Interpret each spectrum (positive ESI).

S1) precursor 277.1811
149.024; 1000 [C8H5O3+ (C9H20 lost)] | 121.030; 258 | 105.069; 168 [C8H9+ (C9H16O3 lost)] | 133.106; 127 | 175.114; 120 | 107.088; 113 | 168.029; 105 | 150.029; 95 | 117.110; 89 | 93.035; 84
Interpretation: Best ion formula, uncertain: C17H25O3+. (p = 0.66). tR 7.1 min.

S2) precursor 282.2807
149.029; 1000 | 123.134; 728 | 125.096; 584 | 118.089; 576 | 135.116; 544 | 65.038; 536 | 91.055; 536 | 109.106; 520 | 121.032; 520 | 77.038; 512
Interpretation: Best ion formula, uncertain: C18H36NO+. A better scan would help confirm this. Some main peaks are unassigned, so the spectrum may be mixed. tR 7.8 min.

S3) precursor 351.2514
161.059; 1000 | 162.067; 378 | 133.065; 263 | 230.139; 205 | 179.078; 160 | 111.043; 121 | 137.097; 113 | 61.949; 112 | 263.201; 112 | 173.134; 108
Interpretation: Low-mass fragments fit 137.097 C9H13O+. Ranked ion formulas (unconfirmed): C21H35O4+ (score 0.26, explains 40%). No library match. tR 8.4 min.

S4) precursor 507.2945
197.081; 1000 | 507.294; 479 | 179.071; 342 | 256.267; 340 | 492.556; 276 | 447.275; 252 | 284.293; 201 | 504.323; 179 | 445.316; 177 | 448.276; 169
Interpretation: Losses from the precursor: C2H4O2 to 447.275. No formula scored well. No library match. tR 8.7 min.

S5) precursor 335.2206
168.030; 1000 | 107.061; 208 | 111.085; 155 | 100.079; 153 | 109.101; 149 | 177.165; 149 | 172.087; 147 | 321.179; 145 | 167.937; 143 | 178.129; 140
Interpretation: Best ion formula, uncertain: C18H32NaO4+. Another ion of the same compound would help confirm this. Some main peaks are unassigned, so the spectrum may be mixed. tR 8.8 min.

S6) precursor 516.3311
516.332; 1000 [precursor] | 456.313; 513 [C28H42NO4+ (H5NaO2 lost)] | 266.138; 444 | 248.127; 348 | 202.122; 185 [C13H16NO+] | 149.059; 173 [C9H9O2+] | 213.078; 169 [C13H11NO2+•] | 268.152; 161 [C12H23NNaO4+] | 145.102; 159 | 345.187; 159
Interpretation: Best ion formula, uncertain: C28H47NNaO6+. A better scan would help confirm this. (p = 0.70). tR 8.9 min.

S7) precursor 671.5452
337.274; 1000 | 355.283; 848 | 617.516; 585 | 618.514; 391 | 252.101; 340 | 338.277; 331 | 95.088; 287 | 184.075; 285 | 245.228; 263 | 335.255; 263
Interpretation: No formula scored well. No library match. tR 9.3 min.

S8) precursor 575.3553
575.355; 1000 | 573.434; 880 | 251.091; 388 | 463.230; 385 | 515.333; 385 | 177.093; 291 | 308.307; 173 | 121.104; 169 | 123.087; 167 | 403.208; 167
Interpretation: Best ion formula, uncertain: C31H52NaO8+. tR 9.4 min.

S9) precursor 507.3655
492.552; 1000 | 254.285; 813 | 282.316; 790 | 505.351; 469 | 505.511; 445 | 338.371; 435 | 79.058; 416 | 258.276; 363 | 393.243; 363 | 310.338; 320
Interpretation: No formula scored well. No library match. tR 10.5 min.

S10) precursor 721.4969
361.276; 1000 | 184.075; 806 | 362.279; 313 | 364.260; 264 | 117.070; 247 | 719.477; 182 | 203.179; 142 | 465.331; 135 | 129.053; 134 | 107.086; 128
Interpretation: Low-mass fragments fit 117.070 C9H9+, 107.086 C8H11+. No formula scored well. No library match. tR 11.0 min.

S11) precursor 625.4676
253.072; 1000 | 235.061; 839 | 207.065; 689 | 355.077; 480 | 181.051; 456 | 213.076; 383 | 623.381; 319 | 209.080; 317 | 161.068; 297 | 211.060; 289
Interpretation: No formula scored well. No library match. tR 11.3 min.

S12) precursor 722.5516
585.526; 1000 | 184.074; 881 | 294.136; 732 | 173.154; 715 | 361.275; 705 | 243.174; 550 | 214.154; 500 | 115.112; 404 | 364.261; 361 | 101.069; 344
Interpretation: Low-mass fragments fit 173.154 C10H21O2+, 115.112 C7H15O+. No formula scored well. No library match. tR 11.5 min.

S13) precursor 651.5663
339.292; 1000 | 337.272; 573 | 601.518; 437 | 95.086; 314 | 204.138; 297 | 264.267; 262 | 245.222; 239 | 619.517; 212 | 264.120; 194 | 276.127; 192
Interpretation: Low-mass fragments fit 95.086 C7H11+. Ranked ion formulas (unconfirmed): C39H75N2O5+ (score 0.31, explains 76%). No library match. tR 12.0 min.

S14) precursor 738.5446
184.076; 1000 [C12H10NO+] | 361.279; 341 | 185.071; 219 | 306.141; 164 | 362.275; 164 | 281.305; 142 | 601.588; 140 [C41H77O2+ (CNO5P lost)] | 480.341; 133 [C24H51NO6P+] | 189.165; 131 [C14H21+] | 363.257; 120 [C25H33NO+•]
Interpretation: Tentatively the lipid PC 34:3 (C42H78NO8P, [M+H-H2O]+). (p = 0.65). tR 12.2 min.

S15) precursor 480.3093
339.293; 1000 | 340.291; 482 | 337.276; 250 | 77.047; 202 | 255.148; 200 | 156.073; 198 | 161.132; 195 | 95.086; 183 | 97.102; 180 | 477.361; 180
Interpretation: Best ion formula, uncertain: C23H47NO7P+. tR 13.3 min.

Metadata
Study organism: Pseudomonas aeruginosa group
Instrument: maXis
This injection: material: sputum (uncultured); health: cystic fibrosis
Study: WinCF pH Experiments
